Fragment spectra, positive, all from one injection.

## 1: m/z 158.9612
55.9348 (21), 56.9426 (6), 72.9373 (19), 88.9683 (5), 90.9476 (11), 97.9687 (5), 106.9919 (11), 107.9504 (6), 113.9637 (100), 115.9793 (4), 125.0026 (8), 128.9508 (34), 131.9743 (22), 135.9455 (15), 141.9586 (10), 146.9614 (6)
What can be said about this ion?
Likely inorganic or metal-containing ion. Estimated probability 0.80. tR 0.5 min.

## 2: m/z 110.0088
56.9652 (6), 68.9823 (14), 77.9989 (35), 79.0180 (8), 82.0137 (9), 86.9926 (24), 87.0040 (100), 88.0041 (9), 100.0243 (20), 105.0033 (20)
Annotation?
Likely magnesium adduct ion: MgC3H4NO2+. Estimated probability 0.96. tR 0.4 min.

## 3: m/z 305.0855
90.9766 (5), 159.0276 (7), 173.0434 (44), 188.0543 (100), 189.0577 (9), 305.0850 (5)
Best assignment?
Likely formula C11H14N4O5 ([M+Na]+, ion C11H14N4NaO5+). This scan alone may not settle the call. Estimated probability 0.81. tR 0.5 min.
Possible structures for C11H14N4O5 [M+Na]+ (probability): 1-Methylinosine, Cn1cnc2c(ncn2C2OC(CO)C(O)C2O)c1=O: 0.09; 6-O-methylinosine, COc1ncnc2c1ncn2C1OC(CO)C(O)C1O: 0.04; other: 0.87
Annotated peaks: 159.0276 = C5H4N4NaO+ loss of C6H10O4; 173.0434 = C6H6N4NaO+ loss of C5H8O4; 188.0543 = C5H8N4O4+•; 305.0850 = precursor

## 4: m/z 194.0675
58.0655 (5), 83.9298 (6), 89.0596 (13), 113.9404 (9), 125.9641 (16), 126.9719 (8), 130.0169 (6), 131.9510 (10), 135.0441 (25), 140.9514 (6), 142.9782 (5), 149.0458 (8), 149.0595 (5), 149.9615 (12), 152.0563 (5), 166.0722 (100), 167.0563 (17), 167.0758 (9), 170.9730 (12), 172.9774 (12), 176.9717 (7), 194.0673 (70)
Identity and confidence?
Ion formula probably C7H8N5O2+. The call may need more than this one scan. Estimated probability 0.74. tR 0.5 min.
Possible structures for C7H7N5O2 [M+H]+ (probability): Cn1c(NC=O)nc2nc[nH]c2c1=O (in silico): 0.07; N-(9-methyl-6-oxo-1H-purin-2-yl)formamide, Cn1cnc2c(=O)[nH]c(NC=O)nc21: 0.03; CN(C=O)c1nc2nc[nH]c2c(=O)[nH]1 (in silico): 0.03; other: 0.87
Annotated peaks: 149.0458 = C6H5N4O+ loss of CH3NO; 152.0563 = C5H6N5O+ loss of C2H2O; 166.0722 = C6H8N5O+ loss of CO; 167.0563 = C6H7N4O2+ loss of HCN; 194.0673 = precursor

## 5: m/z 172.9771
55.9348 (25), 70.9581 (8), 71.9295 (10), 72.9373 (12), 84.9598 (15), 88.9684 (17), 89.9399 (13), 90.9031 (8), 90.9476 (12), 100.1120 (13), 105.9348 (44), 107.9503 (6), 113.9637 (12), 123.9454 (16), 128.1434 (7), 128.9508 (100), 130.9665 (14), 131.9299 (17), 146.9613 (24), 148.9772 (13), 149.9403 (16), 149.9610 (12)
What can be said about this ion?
Likely inorganic or metal-containing ion. Estimated probability 0.80. tR 0.4 min.

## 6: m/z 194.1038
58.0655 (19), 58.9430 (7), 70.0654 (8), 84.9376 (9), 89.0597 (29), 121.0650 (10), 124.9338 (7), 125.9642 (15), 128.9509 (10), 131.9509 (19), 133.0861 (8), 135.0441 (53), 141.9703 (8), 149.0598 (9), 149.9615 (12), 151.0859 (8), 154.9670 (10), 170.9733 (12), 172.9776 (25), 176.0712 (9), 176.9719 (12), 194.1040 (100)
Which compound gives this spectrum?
By mass alone: 133.0861 C6H13O3+, 121.0650 C8H9O+, 89.0597 C4H9O2+, 70.0654 C4H8N+, 58.0655 C3H8N+. tR 0.4 min.

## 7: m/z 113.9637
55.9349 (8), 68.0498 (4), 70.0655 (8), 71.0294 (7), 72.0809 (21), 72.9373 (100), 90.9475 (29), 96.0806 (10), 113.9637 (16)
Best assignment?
Likely iron adduct ion: FeC2H4NO+. Estimated probability 0.97. tR 0.5 min.

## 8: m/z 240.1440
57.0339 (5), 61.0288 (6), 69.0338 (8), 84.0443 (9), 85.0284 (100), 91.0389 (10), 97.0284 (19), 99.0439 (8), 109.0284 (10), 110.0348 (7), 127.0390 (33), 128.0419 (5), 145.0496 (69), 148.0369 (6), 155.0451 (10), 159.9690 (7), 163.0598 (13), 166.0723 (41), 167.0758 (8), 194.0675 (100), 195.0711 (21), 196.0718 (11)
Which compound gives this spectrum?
Ion formula probably C9H22NO6+. Estimated probability 0.78. tR 0.5 min.
Possible structures for C9H18O6 [M+NH4]+ (probability): 2-(hydroxymethyl)-6-propan-2-yloxyoxane-3,4,5-triol, CC(C)OC1OC(CO)C(O)C(O)C1O: 0.45; 2-(hydroxymethyl)-6-propoxyoxane-3,4,5-triol, CCCOC1OC(CO)C(O)C(O)C1O: 0.13; 6-(hydroxymethyl)-3-propan-2-yloxyoxane-2,4,5-triol, CC(C)OC1C(O)OC(CO)C(O)C1O: 0.03; other: 0.39
Annotated peaks: 57.0339 = C3H5O+ loss of C6H17NO5; 61.0288 = C2H5O2+ loss of C7H17NO4; 69.0338 = C4H5O+ loss of C5H17NO5; 85.0284 = C4H5O2+ loss of C5H17NO4; 91.0389 = C3H7O3+ loss of C6H15NO3; 97.0284 = C5H5O2+ loss of C4H17NO4; 99.0439 = C5H7O2+ loss of C4H15NO4; 109.0284 = C6H5O2+ loss of C3H17NO4; 127.0390 = C6H7O3+ loss of C3H15NO3; 145.0496 = C6H9O4+ loss of C3H13NO2; 163.0598 = C6H11O5+ loss of C3H11NO

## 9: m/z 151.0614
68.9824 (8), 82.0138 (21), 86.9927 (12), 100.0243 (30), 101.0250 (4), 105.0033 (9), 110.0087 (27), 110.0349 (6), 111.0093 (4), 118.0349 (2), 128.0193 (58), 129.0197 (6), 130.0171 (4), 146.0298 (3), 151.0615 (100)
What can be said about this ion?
Ion formula probably C5H12NO2S+. What was isolated is the M+1 isotope of that ion. tR 0.5 min.

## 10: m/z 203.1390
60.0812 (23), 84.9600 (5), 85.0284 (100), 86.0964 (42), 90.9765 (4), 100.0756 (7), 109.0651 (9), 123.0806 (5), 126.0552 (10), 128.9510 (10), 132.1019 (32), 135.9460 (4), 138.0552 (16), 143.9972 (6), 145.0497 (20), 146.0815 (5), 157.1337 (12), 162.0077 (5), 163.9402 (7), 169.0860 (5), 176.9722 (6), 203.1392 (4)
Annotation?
Tentatively Ala-Leu, CC(C)CC(NC(=O)C(C)N)C(=O)O or a related isomer (C9H18N2O3, [M+H]+). Likely class: Carboxylic acids and derivatives. This scan alone may not settle the call. Estimated probability 0.58. tR 0.6 min.
Possible structures for C9H18N2O3 [M+H]+ (probability): Ala-Leu, CC(C)CC(NC(=O)C(C)N)C(=O)O: 0.58; Ala-Ile, CCC(C)C(NC(=O)C(C)N)C(=O)O: 0.05; other: 0.37
Annotated peaks: 60.0812 = C3H10N+ loss of C6H9NO3; 85.0284 = C4H5O2+ loss of C5H14N2O; 86.0964 = C5H12N+ loss of C4H7NO3; 100.0756 = C5H10NO+ loss of C4H9NO2; 109.0651 = C7H9O+ loss of C2H10N2O2; 123.0806 = C8H11O+ loss of CH8N2O2; 126.0552 = C6H8NO2+ loss of C3H11NO; 132.1019 = C6H14NO2+ loss of C3H5NO; 146.0815 = C6H12NO3+ loss of C3H7N; 157.1337 = C8H17N2O+ loss of CH2O2; 203.1392 = precursor

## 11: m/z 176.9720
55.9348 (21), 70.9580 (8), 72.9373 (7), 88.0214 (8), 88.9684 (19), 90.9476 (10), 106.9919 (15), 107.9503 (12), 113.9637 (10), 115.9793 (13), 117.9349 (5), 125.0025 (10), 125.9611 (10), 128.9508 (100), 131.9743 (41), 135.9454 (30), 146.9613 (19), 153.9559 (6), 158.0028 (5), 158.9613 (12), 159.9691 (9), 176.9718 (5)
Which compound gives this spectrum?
Likely inorganic or metal-containing ion. Estimated probability 0.80. tR 0.6 min.

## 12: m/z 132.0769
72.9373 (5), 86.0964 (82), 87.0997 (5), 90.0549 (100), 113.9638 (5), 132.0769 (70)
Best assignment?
[M+H]+ of C4H9N3O2, probably Creatine, CN(CC(=O)O)C(=N)N. Likely class: Carboxylic acids and derivatives. Estimated probability 0.88. tR 0.4 min.
Possible structures for C4H9N3O2 [M+H]+ (probability): Creatine, CN(CC(=O)O)C(=N)N: 0.88; other: 0.12
Annotated peaks: 90.0549 = C3H8NO2+ loss of CH2N2; 132.0769 = precursor

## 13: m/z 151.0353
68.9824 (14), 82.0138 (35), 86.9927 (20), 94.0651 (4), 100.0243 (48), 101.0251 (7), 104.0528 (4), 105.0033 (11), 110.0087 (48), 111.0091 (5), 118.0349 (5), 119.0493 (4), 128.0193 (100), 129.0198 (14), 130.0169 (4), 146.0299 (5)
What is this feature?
Likely magnesium adduct ion: MgC5H7N2O2+. Estimated probability 0.79. tR 0.4 min.

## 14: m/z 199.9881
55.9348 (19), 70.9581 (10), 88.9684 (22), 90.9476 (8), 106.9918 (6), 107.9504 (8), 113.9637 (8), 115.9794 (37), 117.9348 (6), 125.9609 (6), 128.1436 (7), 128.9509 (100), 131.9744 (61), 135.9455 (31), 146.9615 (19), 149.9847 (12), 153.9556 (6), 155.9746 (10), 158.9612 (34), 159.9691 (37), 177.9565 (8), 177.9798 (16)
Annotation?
Likely inorganic or metal-containing ion. Estimated probability 0.80. tR 0.7 min.

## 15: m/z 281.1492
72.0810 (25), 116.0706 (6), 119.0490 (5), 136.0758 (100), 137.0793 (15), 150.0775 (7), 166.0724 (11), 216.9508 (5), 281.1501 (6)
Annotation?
Tentatively Tyrosyl-Valine, CC(C)C(NC(=O)C(N)Cc1ccc(O)cc1)C(=O)O or a related isomer (C14H20N2O4, [M+H]+). Likely class: Carboxylic acids and derivatives. This scan alone may not settle the call. Estimated probability 0.61. tR 0.6 min.
Possible structures for C14H20N2O4 [M+H]+ (probability): Tyrosyl-Valine, CC(C)C(NC(=O)C(N)Cc1ccc(O)cc1)C(=O)O: 0.16; other: 0.84
Annotated peaks: 72.0810 = C4H10N+; 116.0706 = C5H10NO2+ loss of C9H11NO2; 119.0490 = C8H7O+ loss of C6H14N2O3; 136.0758 = C8H10NO+ loss of C6H11NO3; 281.1501 = precursor

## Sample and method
Organism or sample type: Mus sp.
Mass spectrometer: Q Exactive
Preparation in this study: GI contents extracted with 200 ul 95% EtOH, lyophilized by centrifugal concentration, resuspended in 50% MeOH with 1 uM sulfadimethoxine; Thermo Q Exactive LC-MS.
Material: large intestine lumen contents
Data set: Mice GI lumen contents
Keywords: Metabolomics, Mice, Mice GI contents
Accession: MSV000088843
